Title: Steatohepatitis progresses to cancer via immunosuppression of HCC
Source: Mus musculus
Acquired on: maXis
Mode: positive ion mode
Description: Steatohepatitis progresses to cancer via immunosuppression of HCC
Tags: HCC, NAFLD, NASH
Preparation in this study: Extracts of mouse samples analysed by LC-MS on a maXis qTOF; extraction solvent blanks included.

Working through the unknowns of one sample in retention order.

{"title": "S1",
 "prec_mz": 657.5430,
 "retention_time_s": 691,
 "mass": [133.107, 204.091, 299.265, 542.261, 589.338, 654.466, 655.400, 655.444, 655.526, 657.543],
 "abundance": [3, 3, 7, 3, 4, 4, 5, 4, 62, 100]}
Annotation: Best ion formula, uncertain: C40H74NaO5+. A better scan would help confirm this.

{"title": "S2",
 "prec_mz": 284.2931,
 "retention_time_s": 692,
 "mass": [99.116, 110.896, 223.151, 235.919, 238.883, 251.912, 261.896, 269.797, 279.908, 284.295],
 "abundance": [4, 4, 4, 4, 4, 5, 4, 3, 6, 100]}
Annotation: Best ion formula, uncertain: C18H38NO+. A better scan would help confirm this.

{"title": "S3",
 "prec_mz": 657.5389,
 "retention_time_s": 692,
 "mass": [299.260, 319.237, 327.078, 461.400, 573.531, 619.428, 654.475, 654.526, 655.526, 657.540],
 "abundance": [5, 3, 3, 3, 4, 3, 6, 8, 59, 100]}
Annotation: Best ion formula, uncertain: C40H74NaO5+. A better scan would help confirm this.

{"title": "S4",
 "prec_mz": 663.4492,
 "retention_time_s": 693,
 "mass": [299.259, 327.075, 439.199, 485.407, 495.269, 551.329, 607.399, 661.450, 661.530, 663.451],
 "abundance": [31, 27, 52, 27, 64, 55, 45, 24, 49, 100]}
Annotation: Tentatively Tris(2,4-di-tert-butylphenyl)phosphate, CC(C)(C)c1ccc(OP(=O)(Oc2ccc(C(C)(C)C)cc2C(C)(C)C)Oc2ccc(C(C)(C)C)cc2C(C)(C)C)c(C(C)(C)C)c1 or a related isomer (C42H63O4P, [M+H]+).

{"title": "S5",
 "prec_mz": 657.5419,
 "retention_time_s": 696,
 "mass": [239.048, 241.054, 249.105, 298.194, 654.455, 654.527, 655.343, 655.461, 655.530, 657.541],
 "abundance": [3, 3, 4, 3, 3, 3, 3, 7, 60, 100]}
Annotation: Best ion formula, uncertain: C40H74NaO5+. A better scan would help confirm this.

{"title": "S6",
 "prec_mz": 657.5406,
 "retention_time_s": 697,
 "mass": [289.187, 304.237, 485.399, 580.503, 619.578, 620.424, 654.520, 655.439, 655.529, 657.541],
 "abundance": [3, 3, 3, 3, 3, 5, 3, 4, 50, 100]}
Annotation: Best ion formula, uncertain: C40H74NaO5+. A better scan would help confirm this.

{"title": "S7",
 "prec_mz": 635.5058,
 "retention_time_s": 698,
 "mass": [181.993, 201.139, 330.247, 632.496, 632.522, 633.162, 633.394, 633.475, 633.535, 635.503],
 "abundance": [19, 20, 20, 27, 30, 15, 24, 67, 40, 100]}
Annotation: Best ion formula, uncertain: C38H68NO6+. The selected precursor is its M+1 isotope peak.

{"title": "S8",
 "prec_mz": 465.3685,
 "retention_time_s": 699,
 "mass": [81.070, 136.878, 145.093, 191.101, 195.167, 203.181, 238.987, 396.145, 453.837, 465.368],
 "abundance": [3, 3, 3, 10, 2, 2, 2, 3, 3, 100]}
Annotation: No confident match or formula.

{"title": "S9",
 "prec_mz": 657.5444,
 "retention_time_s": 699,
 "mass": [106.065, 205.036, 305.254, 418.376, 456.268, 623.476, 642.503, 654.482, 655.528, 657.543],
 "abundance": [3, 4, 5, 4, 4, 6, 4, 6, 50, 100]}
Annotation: Best ion formula, uncertain: C40H74NaO5+. A better scan would help confirm this.

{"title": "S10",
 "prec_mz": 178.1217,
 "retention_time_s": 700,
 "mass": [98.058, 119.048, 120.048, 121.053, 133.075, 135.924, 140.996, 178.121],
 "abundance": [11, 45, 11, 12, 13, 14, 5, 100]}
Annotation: Precursor loses C3H9N to 119.048. Ion formula C11H16NO+; adduct and structure open. A better scan would help confirm this.

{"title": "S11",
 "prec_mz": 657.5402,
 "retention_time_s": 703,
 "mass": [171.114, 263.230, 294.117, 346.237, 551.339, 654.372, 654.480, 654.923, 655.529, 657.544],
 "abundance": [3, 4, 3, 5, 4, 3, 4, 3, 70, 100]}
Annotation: Best ion formula, uncertain: C40H74NaO5+. A better scan would help confirm this.

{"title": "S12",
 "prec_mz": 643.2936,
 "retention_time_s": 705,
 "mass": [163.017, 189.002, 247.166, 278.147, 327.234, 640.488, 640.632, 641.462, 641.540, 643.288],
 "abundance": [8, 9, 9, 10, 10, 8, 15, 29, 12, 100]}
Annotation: Best ion formula, uncertain: C33H50NaO7P2+. Another ion of the same compound would help confirm this.

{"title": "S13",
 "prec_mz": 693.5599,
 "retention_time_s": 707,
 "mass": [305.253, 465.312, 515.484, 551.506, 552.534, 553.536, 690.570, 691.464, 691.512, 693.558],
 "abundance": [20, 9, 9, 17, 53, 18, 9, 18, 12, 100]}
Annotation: Ion C37H78N2O7P+, likely [M+H]+ of C37H77N2O7P; structure open. A better scan would help confirm this. (p = 0.81)

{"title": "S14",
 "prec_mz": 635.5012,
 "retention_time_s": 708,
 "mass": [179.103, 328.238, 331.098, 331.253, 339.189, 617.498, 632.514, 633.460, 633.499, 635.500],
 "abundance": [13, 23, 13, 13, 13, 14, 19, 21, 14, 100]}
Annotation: Not annotated.

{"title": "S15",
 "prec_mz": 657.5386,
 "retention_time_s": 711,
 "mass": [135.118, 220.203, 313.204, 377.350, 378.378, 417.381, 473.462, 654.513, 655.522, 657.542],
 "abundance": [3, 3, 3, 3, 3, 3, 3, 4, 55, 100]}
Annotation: Best ion formula, uncertain: C40H74NaO5+. A better scan would help confirm this.

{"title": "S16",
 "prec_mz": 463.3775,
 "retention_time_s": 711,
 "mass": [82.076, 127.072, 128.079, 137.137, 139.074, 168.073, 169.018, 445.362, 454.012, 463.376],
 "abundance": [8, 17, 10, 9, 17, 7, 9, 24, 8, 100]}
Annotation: Best ion formula, uncertain: C29H51O4+.

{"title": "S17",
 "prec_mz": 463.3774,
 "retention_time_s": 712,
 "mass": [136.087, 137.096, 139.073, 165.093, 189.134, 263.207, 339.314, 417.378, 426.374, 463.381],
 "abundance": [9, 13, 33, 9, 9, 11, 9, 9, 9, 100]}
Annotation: Ion formula C29H51O4+; adduct and structure open. A better scan would help confirm this.

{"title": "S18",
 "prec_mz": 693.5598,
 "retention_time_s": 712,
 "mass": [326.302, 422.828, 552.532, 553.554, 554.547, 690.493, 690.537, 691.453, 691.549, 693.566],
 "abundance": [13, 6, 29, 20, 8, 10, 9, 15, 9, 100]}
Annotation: No confident match or formula.

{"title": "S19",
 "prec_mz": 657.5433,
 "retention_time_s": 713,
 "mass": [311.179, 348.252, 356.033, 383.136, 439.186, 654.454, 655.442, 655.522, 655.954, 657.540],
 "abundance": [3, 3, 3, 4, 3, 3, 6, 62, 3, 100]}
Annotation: Best ion formula, uncertain: C40H74NaO5+. A better scan would help confirm this.

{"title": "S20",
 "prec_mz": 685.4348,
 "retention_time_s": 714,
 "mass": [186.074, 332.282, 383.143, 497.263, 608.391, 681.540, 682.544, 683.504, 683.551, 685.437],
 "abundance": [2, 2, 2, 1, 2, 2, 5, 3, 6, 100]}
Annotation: Best ion formula, uncertain: C42H63NaO4P+. Another ion of the same compound would help confirm this.

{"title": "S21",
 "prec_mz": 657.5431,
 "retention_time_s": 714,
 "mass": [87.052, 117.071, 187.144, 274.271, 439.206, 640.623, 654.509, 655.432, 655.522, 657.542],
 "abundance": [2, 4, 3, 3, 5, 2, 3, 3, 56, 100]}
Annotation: Best ion formula, uncertain: C40H74NaO5+. A better scan would help confirm this.

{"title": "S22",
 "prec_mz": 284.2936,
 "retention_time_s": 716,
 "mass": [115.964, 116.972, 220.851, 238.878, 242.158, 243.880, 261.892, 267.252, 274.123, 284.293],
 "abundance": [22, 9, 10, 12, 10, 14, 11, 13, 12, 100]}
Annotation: Best ion formula, uncertain: C18H38NO+. A better scan would help confirm this.

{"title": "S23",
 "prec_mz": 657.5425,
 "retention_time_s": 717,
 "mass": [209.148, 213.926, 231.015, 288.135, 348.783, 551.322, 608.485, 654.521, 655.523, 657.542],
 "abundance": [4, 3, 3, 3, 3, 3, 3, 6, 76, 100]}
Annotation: Best ion formula, uncertain: C40H74NaO5+. A better scan would help confirm this.

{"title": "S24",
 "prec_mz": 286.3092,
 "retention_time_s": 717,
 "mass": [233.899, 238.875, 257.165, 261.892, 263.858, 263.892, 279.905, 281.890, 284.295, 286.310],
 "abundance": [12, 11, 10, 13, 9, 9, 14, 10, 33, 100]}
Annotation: Best ion formula, uncertain: C18H40NO+. A better scan would help confirm this.

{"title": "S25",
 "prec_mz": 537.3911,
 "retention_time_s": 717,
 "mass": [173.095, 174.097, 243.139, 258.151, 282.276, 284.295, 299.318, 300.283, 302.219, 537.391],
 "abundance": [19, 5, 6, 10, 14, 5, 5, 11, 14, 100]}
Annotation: Best ion formula, uncertain: C33H54NaO4+. Another ion of the same compound would help confirm this.

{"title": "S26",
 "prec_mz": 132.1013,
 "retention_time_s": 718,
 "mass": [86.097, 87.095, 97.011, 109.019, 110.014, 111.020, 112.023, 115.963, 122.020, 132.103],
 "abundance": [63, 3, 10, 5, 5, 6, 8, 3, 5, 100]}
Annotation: Precursor loses CH2O2 to 86.097. Ion C6H14NO2+, likely [M+H]+ of C6H13NO2; structure open. Class: Carboxylic acids and derivatives. A better scan would help confirm this. (p = 0.93).
Ranked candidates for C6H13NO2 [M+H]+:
- Leucine, CC(C)CC(N)C(=O)O (16%)
- Isoleucine, CCC(C)C(N)C(=O)O (7%)
- something else (77%)

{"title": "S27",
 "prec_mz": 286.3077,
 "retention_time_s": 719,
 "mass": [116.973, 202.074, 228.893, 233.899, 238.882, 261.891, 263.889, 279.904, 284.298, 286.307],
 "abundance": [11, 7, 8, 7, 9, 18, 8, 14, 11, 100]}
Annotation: Best ion formula, uncertain: C18H40NO+. A better scan would help confirm this.

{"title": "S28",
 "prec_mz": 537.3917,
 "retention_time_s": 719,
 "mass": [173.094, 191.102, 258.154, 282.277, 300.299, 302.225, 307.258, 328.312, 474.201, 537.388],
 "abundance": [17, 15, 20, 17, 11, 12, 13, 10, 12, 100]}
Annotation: Best ion formula, uncertain: C33H54NaO4+. Another ion of the same compound would help confirm this.

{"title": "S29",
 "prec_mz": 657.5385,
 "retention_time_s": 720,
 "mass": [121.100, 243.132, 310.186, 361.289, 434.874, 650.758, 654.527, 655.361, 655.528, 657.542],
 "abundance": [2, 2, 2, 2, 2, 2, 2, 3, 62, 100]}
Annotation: Best ion formula, uncertain: C40H74NaO5+. A better scan would help confirm this.

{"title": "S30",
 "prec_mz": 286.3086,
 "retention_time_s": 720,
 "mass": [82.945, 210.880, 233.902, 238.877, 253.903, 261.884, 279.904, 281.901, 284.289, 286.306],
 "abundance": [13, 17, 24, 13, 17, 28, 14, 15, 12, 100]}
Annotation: Unassigned.

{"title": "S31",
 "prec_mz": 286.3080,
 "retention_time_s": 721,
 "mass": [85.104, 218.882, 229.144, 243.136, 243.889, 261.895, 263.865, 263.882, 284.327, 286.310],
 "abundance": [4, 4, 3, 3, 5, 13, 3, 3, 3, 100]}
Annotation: Ion formula C18H40NO+; adduct and structure open. A better scan would help confirm this.

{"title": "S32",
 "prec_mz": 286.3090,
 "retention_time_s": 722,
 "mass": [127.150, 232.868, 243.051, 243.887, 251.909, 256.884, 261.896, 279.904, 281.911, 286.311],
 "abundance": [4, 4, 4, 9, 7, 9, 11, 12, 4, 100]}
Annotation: Best ion formula, uncertain: C18H40NO+. A better scan would help confirm this.

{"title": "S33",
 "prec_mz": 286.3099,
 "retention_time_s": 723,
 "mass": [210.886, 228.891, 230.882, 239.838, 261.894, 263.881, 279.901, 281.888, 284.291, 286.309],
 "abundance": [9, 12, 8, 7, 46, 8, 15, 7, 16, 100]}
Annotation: Ion formula C18H40NO+; adduct and structure open. A better scan would help confirm this.

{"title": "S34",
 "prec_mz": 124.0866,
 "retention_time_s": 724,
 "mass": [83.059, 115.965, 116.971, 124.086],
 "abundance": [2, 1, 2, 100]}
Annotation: Ion formula C6H10N3+; adduct and structure open. A better scan would help confirm this.
